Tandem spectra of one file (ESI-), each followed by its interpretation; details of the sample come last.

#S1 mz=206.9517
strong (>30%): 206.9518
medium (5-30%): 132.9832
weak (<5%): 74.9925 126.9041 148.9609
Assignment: Likely inorganic or metal-containing ion. A better scan would help confirm this. (p = 0.78). tR 11.6 min. CE 35.

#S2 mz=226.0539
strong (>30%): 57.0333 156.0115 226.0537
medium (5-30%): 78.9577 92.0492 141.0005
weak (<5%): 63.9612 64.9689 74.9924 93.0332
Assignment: The ion is C10H12NO3S-. A better scan would help confirm this. tR 11.6 min. CE 35.

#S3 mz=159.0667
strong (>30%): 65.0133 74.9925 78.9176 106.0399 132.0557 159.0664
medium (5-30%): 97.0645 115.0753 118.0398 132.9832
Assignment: Ion formula probably C7H11O4-. A better scan would help confirm this. Much of the strong signal is not assigned to this ion. tR 11.6 min. CE 35.

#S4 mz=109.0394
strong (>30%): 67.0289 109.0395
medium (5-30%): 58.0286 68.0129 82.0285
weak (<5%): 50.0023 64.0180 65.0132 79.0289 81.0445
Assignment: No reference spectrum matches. No formula scored well. Precursor loses HCN to 82.0285, C2H2O to 67.0289. tR 11.7 min. CE 35.

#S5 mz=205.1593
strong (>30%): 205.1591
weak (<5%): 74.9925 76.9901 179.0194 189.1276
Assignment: Ion formula probably C14H21O-. A better scan would help confirm this. tR 11.7 min. CE 35.

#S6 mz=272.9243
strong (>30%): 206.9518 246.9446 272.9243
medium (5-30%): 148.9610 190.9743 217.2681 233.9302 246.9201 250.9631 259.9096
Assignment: Likely inorganic or metal-containing ion. (p = 0.80). tR 11.8 min. CE 35.

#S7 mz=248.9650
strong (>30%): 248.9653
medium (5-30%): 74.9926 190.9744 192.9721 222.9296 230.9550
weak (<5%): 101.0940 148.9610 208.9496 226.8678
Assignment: Likely inorganic or metal-containing ion. (p = 0.80) The spectrum may be mixed. tR 11.8 min. CE 35.

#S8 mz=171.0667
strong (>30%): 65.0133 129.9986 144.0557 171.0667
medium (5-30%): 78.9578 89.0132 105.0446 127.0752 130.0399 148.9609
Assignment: Ion formula probably C9H7N4-. This spectrum alone may not be enough to confirm it. tR 11.8 min. CE 35.

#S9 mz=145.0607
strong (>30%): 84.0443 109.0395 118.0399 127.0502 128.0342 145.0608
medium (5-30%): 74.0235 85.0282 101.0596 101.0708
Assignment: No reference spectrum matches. No formula scored well. Precursor loses NH3 to 128.0342, H2O to 127.0502, 2 H2O to 109.0395, CO2 to 101.0708. tR 11.8 min. CE 35.

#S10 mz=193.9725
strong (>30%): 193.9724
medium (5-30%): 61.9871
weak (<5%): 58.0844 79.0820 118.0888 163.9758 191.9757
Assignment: Likely inorganic or metal-containing ion. A better scan would help confirm this. (p = 0.78). tR 11.8 min. CE 35.

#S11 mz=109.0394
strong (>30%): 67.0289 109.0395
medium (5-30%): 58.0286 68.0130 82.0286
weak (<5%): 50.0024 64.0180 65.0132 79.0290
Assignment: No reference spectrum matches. No formula scored well. Precursor loses HCN to 82.0286, C2H2O to 67.0289. tR 11.9 min. CE 35.

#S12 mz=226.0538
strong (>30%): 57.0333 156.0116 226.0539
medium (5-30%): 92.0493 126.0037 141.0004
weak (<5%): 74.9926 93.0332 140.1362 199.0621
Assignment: Ion formula probably C10H12NO3S-. This spectrum alone may not be enough to confirm it. tR 11.9 min. CE 35.

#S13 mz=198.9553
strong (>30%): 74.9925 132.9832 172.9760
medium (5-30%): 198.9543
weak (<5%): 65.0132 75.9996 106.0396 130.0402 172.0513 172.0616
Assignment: Likely inorganic or metal-containing ion. (p = 0.80). tR 11.9 min. CE 35.

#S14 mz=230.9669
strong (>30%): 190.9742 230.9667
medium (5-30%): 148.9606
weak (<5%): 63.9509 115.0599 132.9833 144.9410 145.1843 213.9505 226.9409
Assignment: Likely inorganic or metal-containing ion. (p = 0.80). tR 12.0 min. CE 35.

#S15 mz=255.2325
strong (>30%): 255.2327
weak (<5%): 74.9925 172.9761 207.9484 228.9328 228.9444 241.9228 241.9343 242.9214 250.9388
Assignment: Ion formula probably C16H31O2-. tR 12.0 min. CE 35.

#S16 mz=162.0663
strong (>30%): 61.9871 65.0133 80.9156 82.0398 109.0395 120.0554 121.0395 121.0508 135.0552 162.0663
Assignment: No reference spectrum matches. No formula scored well. Precursor loses HCN to 135.0552, C2H2O to 120.0554. tR 12.0 min. CE 35.

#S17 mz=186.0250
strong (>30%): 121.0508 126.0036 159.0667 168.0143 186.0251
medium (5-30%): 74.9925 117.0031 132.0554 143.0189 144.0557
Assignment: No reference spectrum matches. No formula scored well. Precursor loses H2O to 168.0143, HNCO to 143.0189, C2H4O2 to 126.0036. tR 12.1 min. CE 35.

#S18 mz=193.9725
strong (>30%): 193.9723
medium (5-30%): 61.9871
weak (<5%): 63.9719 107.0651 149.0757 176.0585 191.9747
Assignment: Likely inorganic or metal-containing ion. A better scan would help confirm this. (p = 0.78). tR 12.1 min. CE 35.

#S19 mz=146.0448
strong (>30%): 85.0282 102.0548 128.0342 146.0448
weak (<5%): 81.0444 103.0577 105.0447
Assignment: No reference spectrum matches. No formula scored well. Precursor loses H2O to 128.0342, CO2 to 102.0548. tR 12.1 min. CE 35.

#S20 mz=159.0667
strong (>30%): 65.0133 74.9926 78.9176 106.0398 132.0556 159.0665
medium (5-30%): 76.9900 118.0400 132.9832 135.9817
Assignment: Ion formula probably C7H11O4-. A better scan would help confirm this. Much of the strong signal is not assigned to this ion. tR 12.1 min. CE 35.

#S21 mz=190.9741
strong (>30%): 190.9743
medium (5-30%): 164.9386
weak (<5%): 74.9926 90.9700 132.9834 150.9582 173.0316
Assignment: Likely inorganic or metal-containing ion. (p = 0.80). tR 12.1 min. CE 35.

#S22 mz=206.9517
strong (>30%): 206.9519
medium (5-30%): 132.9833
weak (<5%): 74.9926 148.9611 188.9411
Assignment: Likely inorganic or metal-containing ion. A better scan would help confirm this. (p = 0.78). tR 12.1 min. CE 35.

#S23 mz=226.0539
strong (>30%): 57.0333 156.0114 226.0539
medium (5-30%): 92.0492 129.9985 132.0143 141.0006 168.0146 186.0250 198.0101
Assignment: The ion is C10H12NO3S-. A better scan would help confirm this. tR 12.1 min. CE 35.

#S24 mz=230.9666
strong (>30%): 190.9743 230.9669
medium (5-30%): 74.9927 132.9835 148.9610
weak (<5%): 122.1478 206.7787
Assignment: Likely inorganic or metal-containing ion. (p = 0.80). tR 12.2 min. CE 35.

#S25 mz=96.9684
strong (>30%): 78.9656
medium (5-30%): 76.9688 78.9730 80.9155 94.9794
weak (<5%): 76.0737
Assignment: Likely inorganic or metal-containing ion. (p = 0.80). tR 12.2 min. CE 35.

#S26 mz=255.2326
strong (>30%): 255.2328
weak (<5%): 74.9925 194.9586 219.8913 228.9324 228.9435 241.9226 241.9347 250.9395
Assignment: The ion is C16H31O2-. tR 12.2 min. CE 35.

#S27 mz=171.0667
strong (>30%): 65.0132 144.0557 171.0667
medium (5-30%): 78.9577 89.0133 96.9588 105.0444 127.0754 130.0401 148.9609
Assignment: Ion formula probably C9H7N4-. This spectrum alone may not be enough to confirm it. tR 12.2 min. CE 35.

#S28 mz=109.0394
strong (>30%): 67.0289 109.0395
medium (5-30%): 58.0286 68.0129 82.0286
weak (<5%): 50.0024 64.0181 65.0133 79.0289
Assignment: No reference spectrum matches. No formula scored well. Precursor loses HCN to 82.0286, C2H2O to 67.0289. tR 12.3 min. CE 35.

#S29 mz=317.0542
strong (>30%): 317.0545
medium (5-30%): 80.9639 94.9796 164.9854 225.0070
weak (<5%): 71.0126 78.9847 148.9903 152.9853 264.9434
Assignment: The ion is C9H17O10S-. A better scan would help confirm this. tR 12.3 min. CE 35.

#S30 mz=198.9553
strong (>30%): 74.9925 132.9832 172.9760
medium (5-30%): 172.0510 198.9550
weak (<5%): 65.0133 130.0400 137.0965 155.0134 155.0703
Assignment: Likely inorganic or metal-containing ion. (p = 0.80). tR 12.3 min. CE 35.

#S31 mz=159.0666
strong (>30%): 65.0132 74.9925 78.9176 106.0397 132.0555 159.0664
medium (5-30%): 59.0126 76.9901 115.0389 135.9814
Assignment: Ion formula probably C7H11O4-. A better scan would help confirm this. Much of the strong signal is not assigned to this ion. tR 12.3 min. CE 35.

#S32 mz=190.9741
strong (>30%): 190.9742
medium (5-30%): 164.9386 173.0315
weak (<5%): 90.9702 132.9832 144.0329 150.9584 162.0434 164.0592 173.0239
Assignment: Likely inorganic or metal-containing ion. (p = 0.80). tR 12.4 min. CE 35.

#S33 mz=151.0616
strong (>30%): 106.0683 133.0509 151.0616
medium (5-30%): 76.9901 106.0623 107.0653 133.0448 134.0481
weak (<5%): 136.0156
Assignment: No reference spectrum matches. No formula scored well. Precursor loses H2O to 133.0509. Fragments with one fitting formula: 133.0509 C5H9O4-. tR 12.4 min. CE 35.

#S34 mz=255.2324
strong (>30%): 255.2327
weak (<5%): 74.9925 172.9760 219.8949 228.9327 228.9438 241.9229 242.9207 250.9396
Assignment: The ion is C16H31O2-. tR 12.4 min. CE 35.

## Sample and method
Instrument: Q Exactive
Dose: 90 nM
Time: 12 hours
Material: marine particulate matter on filter
Method: HILIC negative mode DDA
Latitude and longitude as deposited: 48.15 N, 123.01 W
Setting: Puget Sound seawater, 8 m depth, summer
Treatment: 13C7,15N-labelled homarine
Dataset: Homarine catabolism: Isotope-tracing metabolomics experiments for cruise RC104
